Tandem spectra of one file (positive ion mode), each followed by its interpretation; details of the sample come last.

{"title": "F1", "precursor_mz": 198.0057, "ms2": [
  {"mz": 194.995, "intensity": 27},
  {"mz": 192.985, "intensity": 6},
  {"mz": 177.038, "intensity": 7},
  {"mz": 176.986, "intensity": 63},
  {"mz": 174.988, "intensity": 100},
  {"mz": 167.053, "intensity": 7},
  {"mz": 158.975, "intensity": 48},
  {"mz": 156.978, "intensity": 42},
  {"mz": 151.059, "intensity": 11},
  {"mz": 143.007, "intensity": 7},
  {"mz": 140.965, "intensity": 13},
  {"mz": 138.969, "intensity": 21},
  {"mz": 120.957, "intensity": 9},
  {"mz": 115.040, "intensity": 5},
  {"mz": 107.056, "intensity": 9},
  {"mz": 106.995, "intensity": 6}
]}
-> Likely inorganic or metal-containing ion. Eluted at 1.7 min.

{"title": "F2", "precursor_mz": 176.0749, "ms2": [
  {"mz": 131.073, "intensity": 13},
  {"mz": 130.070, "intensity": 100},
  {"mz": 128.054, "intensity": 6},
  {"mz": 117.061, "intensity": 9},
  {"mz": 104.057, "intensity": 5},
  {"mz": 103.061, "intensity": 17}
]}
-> Losses from the precursor: CH2O2 to 130.070. Candidate ion formulas, none certain: C7H14NO2S+, score 0.80. The first would be C7H13NO2S as [M+H]+. Under C7H14NO2S+: main product ions: 130.070 C6H12NS+, 128.054 C6H10NS+. Eluted at 3.7 min.

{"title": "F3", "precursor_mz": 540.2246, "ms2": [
  {"mz": 538.329, "intensity": 5},
  {"mz": 538.255, "intensity": 8},
  {"mz": 537.311, "intensity": 12},
  {"mz": 507.497, "intensity": 7},
  {"mz": 502.259, "intensity": 4},
  {"mz": 498.496, "intensity": 9},
  {"mz": 460.269, "intensity": 7, "annotation": "C24H39NNaO6+ (SO3 lost)"},
  {"mz": 451.996, "intensity": 5},
  {"mz": 451.494, "intensity": 7},
  {"mz": 442.486, "intensity": 5},
  {"mz": 402.199, "intensity": 28},
  {"mz": 401.196, "intensity": 100},
  {"mz": 395.483, "intensity": 5},
  {"mz": 317.177, "intensity": 10},
  {"mz": 251.178, "intensity": 7},
  {"mz": 196.063, "intensity": 4},
  {"mz": 148.009, "intensity": 11},
  {"mz": 120.087, "intensity": 4}
]}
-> Best ion formula, uncertain: C24H39NNaO9S+. Another ion of the same compound would help confirm this. Eluted at 4.7 min.

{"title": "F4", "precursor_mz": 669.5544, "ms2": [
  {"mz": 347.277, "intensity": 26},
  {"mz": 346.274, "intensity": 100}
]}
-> Best ion formula, uncertain: C40H74N2NaO4+. Eluted at 7.3 min.

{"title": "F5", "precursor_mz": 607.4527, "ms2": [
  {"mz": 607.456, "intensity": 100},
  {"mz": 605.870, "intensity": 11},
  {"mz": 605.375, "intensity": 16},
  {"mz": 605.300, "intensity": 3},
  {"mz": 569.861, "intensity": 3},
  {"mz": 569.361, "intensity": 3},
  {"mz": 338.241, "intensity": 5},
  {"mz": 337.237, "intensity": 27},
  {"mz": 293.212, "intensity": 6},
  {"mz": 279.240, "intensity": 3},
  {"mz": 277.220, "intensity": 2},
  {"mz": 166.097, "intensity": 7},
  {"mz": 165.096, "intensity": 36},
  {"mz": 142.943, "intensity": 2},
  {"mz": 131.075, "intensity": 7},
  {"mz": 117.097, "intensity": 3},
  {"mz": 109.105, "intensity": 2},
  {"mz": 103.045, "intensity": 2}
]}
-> Best ion formula, uncertain: C34H64NaO7+. This scan alone may not settle the call. Eluted at 7.5 min.

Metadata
Source: Mus musculus
Mass spectrometer: impact
Preparation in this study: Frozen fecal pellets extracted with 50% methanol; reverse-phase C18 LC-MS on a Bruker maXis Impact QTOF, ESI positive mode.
Sample metadata: material: feces; infection phase: post; latitude and longitude as deposited: 32.84 N, 117.26 W; extract: 50% methanol; health: healthy; treatment: uninfected control; method: LC-MS C18 positive ESI, maXis Impact; time: day 24 post-infection
MassIVE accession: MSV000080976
